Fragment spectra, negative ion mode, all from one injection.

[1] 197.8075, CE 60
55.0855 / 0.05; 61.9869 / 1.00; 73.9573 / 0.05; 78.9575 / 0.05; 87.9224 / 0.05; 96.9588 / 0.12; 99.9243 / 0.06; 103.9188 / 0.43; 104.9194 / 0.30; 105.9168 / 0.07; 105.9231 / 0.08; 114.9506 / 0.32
Reads as inorganic or metal-containing ion. (p = 0.80). tR 2.2 min.

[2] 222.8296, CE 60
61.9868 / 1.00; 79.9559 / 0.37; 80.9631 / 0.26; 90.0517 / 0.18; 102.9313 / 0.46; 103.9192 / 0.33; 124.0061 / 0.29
Reads as inorganic or metal-containing ion. A better scan would help confirm this. (p = 0.78). tR 2.2 min.

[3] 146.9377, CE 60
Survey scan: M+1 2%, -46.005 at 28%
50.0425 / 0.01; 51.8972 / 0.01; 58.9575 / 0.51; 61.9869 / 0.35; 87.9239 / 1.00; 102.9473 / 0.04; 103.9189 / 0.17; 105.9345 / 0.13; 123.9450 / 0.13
Reads as inorganic or metal-containing ion. (p = 0.80). tR 2.2 min.

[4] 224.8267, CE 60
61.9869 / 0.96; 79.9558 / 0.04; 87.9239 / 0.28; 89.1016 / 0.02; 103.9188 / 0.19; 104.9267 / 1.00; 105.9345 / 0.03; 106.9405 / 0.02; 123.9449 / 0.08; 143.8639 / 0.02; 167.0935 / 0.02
Reads as inorganic or metal-containing ion. (p = 0.80). tR 2.3 min.

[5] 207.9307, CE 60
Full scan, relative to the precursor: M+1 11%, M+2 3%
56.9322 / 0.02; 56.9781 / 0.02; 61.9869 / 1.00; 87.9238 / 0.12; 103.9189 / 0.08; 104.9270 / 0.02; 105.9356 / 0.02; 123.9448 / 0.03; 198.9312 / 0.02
Reads as inorganic or metal-containing ion. (p = 0.80). tR 2.3 min.

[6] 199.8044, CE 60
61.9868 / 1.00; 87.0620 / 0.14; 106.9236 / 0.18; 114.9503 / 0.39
Reads as inorganic or metal-containing ion. (p = 0.65). tR 2.3 min.

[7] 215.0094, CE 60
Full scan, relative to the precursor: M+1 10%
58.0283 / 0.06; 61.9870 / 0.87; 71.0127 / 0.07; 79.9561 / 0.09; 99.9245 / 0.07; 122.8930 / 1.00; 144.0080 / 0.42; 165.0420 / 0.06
Reads as inorganic or metal-containing ion. (p = 0.80). tR 2.5 min.

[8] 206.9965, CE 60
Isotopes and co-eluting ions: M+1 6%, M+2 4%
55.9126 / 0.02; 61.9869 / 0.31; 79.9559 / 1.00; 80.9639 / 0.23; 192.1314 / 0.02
Best ion formula, uncertain: C6H7O6S-. tR 2.7 min.

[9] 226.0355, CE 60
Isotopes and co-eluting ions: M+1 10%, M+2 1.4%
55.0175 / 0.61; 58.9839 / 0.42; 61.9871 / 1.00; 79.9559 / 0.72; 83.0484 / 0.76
Reads as inorganic or metal-containing ion. A better scan would help confirm this. (p = 0.78). tR 2.8 min.

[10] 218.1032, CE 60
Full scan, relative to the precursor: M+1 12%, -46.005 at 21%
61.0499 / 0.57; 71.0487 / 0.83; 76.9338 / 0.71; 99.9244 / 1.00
Best ion formula, uncertain: C9H16NO5-. Some main peaks are unassigned, so the spectrum may be mixed. tR 2.9 min.

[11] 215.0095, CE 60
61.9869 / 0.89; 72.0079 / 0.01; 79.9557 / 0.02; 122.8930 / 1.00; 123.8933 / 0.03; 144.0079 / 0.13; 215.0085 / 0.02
Reads as inorganic or metal-containing ion. (p = 0.80) The spectrum may be mixed. tR 3.0 min.

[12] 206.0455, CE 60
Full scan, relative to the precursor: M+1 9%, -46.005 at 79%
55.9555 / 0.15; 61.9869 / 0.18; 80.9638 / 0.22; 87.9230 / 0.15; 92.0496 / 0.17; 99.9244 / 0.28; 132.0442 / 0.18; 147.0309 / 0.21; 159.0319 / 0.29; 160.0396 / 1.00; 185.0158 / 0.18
Best ion formula, uncertain: C10H8NO4-. tR 3.0 min.

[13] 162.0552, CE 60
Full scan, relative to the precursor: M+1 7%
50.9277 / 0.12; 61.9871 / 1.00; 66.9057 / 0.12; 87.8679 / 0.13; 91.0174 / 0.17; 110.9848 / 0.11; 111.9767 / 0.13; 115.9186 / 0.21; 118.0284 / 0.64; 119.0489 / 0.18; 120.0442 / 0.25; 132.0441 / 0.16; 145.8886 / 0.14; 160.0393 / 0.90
Neutral losses: CH2O to 132.0441, C2H2O to 120.0442, HNCO to 119.0489. tR 3.3 min.

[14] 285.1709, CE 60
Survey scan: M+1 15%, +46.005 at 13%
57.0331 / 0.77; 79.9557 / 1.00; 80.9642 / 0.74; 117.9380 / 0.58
Best ion formula, uncertain: C15H25O5-. Some main peaks are unassigned, so the spectrum may be mixed. tR 3.3 min.

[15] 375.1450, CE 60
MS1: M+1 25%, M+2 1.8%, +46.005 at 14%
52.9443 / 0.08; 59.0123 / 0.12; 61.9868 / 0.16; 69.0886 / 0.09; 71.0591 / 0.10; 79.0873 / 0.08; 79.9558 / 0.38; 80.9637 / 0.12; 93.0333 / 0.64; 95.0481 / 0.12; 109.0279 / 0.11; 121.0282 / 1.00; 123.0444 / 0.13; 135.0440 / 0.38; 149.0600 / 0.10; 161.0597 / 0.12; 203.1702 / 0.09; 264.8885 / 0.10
Best ion formula, uncertain: C20H23O7-. Another ion of the same compound would help confirm this. tR 3.6 min.

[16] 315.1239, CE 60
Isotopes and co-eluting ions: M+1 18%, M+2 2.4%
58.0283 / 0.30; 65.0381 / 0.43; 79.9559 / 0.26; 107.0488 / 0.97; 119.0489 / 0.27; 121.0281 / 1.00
Ion formula C18H19O5-; adduct and structure open. tR 3.7 min.

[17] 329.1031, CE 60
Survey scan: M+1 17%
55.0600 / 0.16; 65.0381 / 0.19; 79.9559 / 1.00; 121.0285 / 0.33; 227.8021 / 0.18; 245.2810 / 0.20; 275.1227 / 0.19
Best ion formula, uncertain: C18H17O6-. A better scan would help confirm this. Some main peaks are unassigned, so the spectrum may be mixed. tR 3.7 min.

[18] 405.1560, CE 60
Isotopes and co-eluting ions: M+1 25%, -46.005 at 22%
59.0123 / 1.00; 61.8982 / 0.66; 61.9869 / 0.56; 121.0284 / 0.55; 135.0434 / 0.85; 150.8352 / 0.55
Best ion formula, uncertain: C21H25O8-. Some main peaks are unassigned, so the spectrum may be mixed. tR 3.7 min.

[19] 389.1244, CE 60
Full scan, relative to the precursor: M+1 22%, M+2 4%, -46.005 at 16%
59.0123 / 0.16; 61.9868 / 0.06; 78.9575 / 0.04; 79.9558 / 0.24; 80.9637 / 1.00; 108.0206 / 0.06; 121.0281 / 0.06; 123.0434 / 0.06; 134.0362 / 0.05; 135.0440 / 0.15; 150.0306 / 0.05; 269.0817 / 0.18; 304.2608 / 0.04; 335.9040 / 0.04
Best ion formula, uncertain: C20H21O8-. Another ion of the same compound would help confirm this. Some main peaks are unassigned, so the spectrum may be mixed. tR 3.8 min.

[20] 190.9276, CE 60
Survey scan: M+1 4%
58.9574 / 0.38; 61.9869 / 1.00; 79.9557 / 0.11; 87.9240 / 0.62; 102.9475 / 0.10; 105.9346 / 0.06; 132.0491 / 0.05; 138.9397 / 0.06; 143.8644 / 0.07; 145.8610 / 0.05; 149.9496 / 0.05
Reads as inorganic or metal-containing ion. (p = 0.80). tR 3.9 min.

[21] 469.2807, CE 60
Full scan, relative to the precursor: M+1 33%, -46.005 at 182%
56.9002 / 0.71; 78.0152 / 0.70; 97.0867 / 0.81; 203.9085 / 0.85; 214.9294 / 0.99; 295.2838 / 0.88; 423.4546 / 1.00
Best ion formula, uncertain: C25H41O8-. Another ion of the same compound would help confirm this. Some main peaks are unassigned, so the spectrum may be mixed. tR 4.0 min.

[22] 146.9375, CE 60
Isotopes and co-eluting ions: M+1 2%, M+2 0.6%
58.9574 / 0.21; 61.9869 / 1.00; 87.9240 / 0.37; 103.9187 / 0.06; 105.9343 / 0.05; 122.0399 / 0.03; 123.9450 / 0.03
Reads as inorganic or metal-containing ion. (p = 0.80). tR 4.2 min.

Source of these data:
Sample origin: Rattus norvegicus
MS platform: Thermo Q Exactive Orbitrap
Time: 2 weeks
Treatment: normal saline (CCl4 model control)
Health: CCl4-induced liver fibrosis
Material: feces
Dataset: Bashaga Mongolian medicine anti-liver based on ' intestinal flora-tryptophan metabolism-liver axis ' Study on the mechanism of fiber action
